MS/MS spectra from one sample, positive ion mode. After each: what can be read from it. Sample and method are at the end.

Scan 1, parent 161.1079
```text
161.1078:100 [C10H13N2+ precursor],
153.8740:1,
153.8514:1,
153.8121:1,
144.0812:6 [C10H10N+ (loss of NH3)],
134.0968:3 [C9H12N+ (loss of HCN)],
116.0710:1,
87.0555:1,
57.9293:1
```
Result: Likely formula C10H12N2 ([M+H]+, ion C10H13N2+). This scan alone may not settle the call. Energy setting: 20.

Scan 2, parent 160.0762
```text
160.0762:100 [C10H10NO+ precursor],
142.0655:2 [C10H8N+ (loss of H2O)],
133.0845:3,
133.0763:2,
132.0811:22 [C9H10N+ (loss of CO)],
131.0734:2,
130.0656:6 [C9H8N+ (loss of CH2O)],
118.0656:4 [C8H8N+ (loss of C2H2O)],
117.0576:3 [C8H7N+•],
115.0950:3,
115.0546:3 [C9H7+ (loss of CH3NO)],
114.1280:2,
97.0843:2,
87.1000:2,
86.0967:4,
73.0844:3,
72.0811:2,
60.0446:2 [C2H6NO+]
```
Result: Tentatively Indole-3-acetaldehyde, O=CCc1c[nH]c2ccccc12 (C10H9NO, [M+H]+). Energy setting: 50.
Ranked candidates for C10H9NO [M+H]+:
  Indole-3-acetaldehyde, O=CCc1c[nH]c2ccccc12: 0.54
  other: 0.46

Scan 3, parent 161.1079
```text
161.1078:100 [C10H13N2+ precursor],
154.1402:1,
154.0261:1,
153.8708:1,
144.0813:5 [C10H10N+ (loss of NH3)],
134.8520:1,
134.0970:3 [C9H12N+ (loss of HCN)],
133.0764:2 [C8H9N2+ (loss of C2H4)],
47.9784:1
```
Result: Likely formula C10H12N2 ([M+H]+, ion C10H13N2+). Energy setting: 20.
Ranked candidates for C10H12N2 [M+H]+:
  Anatabine, C1=CCC(c2cccnc2)NC1: 0.17
  Tryptamine, NCCc1c[nH]c2ccccc12: 0.04
  other: 0.79

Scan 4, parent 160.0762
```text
160.0762:100 [C10H10NO+ precursor],
142.0656:2 [C10H8N+ (loss of H2O)],
133.0846:3,
132.0812:21 [C9H10N+ (loss of CO)],
132.0562:1,
131.0737:1,
131.0686:1,
130.0655:6 [C9H8N+ (loss of CH2O)],
118.0655:4 [C8H8N+ (loss of C2H2O)],
117.0576:2,
115.0949:4,
115.0547:3 [C9H7+ (loss of CH3NO)],
114.1281:2,
87.1000:2,
86.0968:3,
73.0843:3,
72.0811:3,
44.0496:1 [C2H6N+]
```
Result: Likely formula C10H9NO ([M+H]+, ion C10H10NO+). Energy setting: 50.
Ranked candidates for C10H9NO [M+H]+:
  Indole-3-acetaldehyde, O=CCc1c[nH]c2ccccc12: 0.20
  other: 0.80

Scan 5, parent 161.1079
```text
161.1078:100 [C10H13N2+ precursor],
153.8085:1,
144.0811:7 [C10H10N+ (loss of NH3)],
134.0966:3 [C9H12N+ (loss of HCN)],
116.0710:1,
79.0466:1,
54.0668:1,
49.9770:1
```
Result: Likely formula C10H12N2 ([M+H]+, ion C10H13N2+). Energy setting: 20.
Ranked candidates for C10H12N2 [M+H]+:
  Anatabine, C1=CCC(c2cccnc2)NC1: 0.07
  Tryptamine, NCCc1c[nH]c2ccccc12: 0.04
  other: 0.89

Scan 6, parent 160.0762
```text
160.0762:100 [C10H10NO+ precursor],
142.0657:3 [C10H8N+ (loss of H2O)],
133.0845:2,
133.0765:1,
132.0812:23 [C9H10N+ (loss of CO)],
132.0561:1,
131.0737:1,
131.0684:1,
130.0654:8 [C9H8N+ (loss of CH2O)],
118.0655:4 [C8H8N+ (loss of C2H2O)],
117.0578:2,
115.0950:3,
115.0547:3 [C9H7+ (loss of CH3NO)],
114.1281:2,
87.1000:2,
86.0966:2,
73.0843:2,
72.0811:2
```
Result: Tentatively Indole-3-acetaldehyde, O=CCc1c[nH]c2ccccc12 (C10H9NO, [M+H]+). Energy setting: 50.
Ranked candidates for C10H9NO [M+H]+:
  Indole-3-acetaldehyde, O=CCc1c[nH]c2ccccc12: 0.55
  other: 0.45

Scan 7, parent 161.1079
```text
161.1079:100 [C10H13N2+ precursor],
153.8215:1,
144.0813:8 [C10H10N+ (loss of NH3)],
134.0967:3 [C9H12N+ (loss of HCN)],
133.0764:2 [C8H9N2+ (loss of C2H4)],
97.0600:1,
40.9368:1
```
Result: Likely formula C10H12N2 ([M+H]+, ion C10H13N2+). Energy setting: 20.
Ranked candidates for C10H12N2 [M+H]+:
  Anatabine, C1=CCC(c2cccnc2)NC1: 0.14
  NC1c2cnccc2CC12CC2: 0.06
  Tryptamine, NCCc1c[nH]c2ccccc12: 0.04
  5,7-dimethyl-1H-isoindol-1-amine, Cc1cc(C)c2c(c1)C=NC2N: 0.03
  2-methyl-1H-isoquinolin-1-amine, CN1C=Cc2ccccc2C1N: 0.03
  other: 0.70

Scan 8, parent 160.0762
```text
160.0762:100 [C10H10NO+ precursor],
142.0656:4 [C10H8N+ (loss of H2O)],
133.0845:3,
133.0767:1,
132.0811:20 [C9H10N+ (loss of CO)],
132.0560:1,
131.0741:1,
131.0689:2,
130.0656:5 [C9H8N+ (loss of CH2O)],
118.0655:3 [C8H8N+ (loss of C2H2O)],
117.0578:2,
115.0950:2,
115.0544:3 [C9H7+ (loss of CH3NO)],
114.1281:2,
87.0999:2,
86.0966:2,
73.0843:2,
72.0811:2
```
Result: Tentatively Indole-3-acetaldehyde, O=CCc1c[nH]c2ccccc12 (C10H9NO, [M+H]+). Energy setting: 50.
Ranked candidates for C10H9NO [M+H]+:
  Indole-3-acetaldehyde, O=CCc1c[nH]c2ccccc12: 0.55
  other: 0.45

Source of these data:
Sample origin: Bacteroides uniformis
Instrument: Thermo Orbitrap Exploris 480
This injection: strain: strain E6; medium: tryptic soy broth; material: culture supernatant; condition: Control; sample source: Human gut bacteria; chromatography: Reversed phase; CORTECS UPLC T3 (50 x 2.1mm, 1.6um)
Study: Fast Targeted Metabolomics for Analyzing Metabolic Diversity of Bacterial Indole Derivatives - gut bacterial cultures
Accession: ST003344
